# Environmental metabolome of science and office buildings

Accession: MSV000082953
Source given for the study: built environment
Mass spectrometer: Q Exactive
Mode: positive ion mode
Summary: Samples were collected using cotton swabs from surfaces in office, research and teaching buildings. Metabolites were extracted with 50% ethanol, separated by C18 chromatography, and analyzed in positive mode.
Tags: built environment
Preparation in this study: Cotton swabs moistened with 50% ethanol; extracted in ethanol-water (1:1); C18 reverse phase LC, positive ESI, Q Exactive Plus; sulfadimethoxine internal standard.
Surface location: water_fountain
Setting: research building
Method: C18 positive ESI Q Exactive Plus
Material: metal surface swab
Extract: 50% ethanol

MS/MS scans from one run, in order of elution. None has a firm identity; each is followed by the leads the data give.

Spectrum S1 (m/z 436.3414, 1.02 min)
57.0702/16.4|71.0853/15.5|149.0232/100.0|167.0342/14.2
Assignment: Ion C26H46NO4+, likely [M+NH4]+ of C26H42O4; structure open.
Annotated peaks: 57.0702: C4H9+; 71.0853: C5H11+; 149.0232: C8H5O3+; 167.0342: C8H7O4+
Ranked candidates for C26H42O4 [M+NH4]+: Dinonyl phthalate, CCCCCCCCCOC(=O)c1ccccc1C(=O)OCCCCCCCCC (0.11); Octyl decyl phthalate, CCCCCCCCCCOC(=O)c1ccccc1C(=O)OCCCCCCCC (0.05); 1-O-heptyl 2-O-undecyl benzene-1,2-dicarboxylate, CCCCCCCCCCCOC(=O)c1ccccc1C(=O)OCCCCCCC (0.04); bis(2-ethylheptyl) benzene-1,2-dicarboxylate, CCCCCC(CC)COC(=O)c1ccccc1C(=O)OCC(CC)CCCCC (0.03); other (0.77)

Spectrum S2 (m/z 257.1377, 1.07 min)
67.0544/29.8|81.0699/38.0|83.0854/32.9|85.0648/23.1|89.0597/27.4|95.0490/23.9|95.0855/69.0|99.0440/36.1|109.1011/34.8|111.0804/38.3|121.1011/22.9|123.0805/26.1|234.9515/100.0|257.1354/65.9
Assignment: Precursor loses C6H10O4 to 111.0804, C6H10O5 to 95.0855. Small ions: 123.0805 C8H11O+, 111.0804 C7H11O+, 109.1011 C8H13+, 99.0440 C5H7O2+, 95.0855 C7H11+, 95.0490 C6H7O+, 89.0597 C4H9O2+, 85.0648 C5H9O+, 83.0854 C6H11+, 81.0699 C6H9+, 67.0544 C5H7+.

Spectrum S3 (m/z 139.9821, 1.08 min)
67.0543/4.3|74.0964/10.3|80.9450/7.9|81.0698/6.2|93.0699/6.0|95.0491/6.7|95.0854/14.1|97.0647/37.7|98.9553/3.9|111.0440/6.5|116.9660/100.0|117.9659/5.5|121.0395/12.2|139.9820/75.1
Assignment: No confident match or formula.
